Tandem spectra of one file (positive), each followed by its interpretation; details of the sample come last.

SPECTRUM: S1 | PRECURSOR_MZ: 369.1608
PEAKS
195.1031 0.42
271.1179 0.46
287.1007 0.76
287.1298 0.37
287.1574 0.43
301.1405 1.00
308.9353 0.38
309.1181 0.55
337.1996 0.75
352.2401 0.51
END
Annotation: Formula: undetermined. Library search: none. Retention 0.4 min.

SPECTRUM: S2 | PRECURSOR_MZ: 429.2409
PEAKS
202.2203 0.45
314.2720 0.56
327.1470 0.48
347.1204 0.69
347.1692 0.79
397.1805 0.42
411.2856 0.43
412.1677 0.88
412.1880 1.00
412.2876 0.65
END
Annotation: Formula: undetermined. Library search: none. Retention 0.4 min.

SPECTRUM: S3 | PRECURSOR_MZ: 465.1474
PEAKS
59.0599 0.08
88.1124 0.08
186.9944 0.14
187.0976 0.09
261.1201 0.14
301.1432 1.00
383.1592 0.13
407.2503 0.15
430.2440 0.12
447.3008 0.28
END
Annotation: By mass alone: 88.1124 C5H14N+, 59.0599 C2H7N2+. Formula: undetermined. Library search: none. Retention 0.5 min.

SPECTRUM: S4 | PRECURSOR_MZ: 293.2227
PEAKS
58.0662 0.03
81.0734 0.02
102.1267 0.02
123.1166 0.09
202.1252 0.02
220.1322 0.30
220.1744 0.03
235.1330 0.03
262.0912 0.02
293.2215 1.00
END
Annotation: Likely endomide, CCN(CC)C(=O)C1C2C=CC(C2)C1C(=O)N(CC)CC (C17H28N2O2, [M+H]+). Confidence 0.70. Retention 0.5 min.
Peaks:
  102.1267 = C6H16N+
  123.1166 = C9H15+
  220.1322 = C13H18NO2+ (piece *C(=O)C1C2C=CC(C2)C1C(=O)N(CC)CC)
  293.2215 = precursor
Candidates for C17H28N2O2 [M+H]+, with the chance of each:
  endomide, CCN(CC)C(=O)C1C2C=CC(C2)C1C(=O)N(CC)CC 70%
  other 30%

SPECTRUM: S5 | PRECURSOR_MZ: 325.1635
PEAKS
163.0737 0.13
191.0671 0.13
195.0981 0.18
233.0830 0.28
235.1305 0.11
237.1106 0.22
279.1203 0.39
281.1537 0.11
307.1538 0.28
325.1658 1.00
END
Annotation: Mass differences fit C2H6O to 279.1203. Formula: undetermined. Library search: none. Retention 0.5 min.

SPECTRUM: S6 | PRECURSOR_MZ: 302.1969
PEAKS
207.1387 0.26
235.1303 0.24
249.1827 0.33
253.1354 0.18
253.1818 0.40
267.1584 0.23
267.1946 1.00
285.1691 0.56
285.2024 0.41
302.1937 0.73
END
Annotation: Tentative composition C15H28NO5+. Retention 0.5 min.

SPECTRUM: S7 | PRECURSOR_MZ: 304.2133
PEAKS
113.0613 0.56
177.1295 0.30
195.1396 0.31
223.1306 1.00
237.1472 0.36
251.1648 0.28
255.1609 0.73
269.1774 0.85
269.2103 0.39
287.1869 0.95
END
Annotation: Mass differences fit NH3 to 287.1869. Formula: undetermined. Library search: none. Retention 0.5 min.

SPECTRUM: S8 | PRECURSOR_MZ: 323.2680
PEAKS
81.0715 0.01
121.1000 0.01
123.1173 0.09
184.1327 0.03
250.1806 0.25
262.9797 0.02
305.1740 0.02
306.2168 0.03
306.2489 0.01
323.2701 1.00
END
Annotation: By mass alone: 123.1173 C9H15+. Tentative formulas, best first: C19H35N2O2+, score 0.18. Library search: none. Retention 0.5 min.

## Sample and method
Sample origin: Mus musculus
Treatment: adipocyte conditioned medium, palmitate + oleate
Genotype: wild type
Method: QTOF positive mode
Material: macrophages
Data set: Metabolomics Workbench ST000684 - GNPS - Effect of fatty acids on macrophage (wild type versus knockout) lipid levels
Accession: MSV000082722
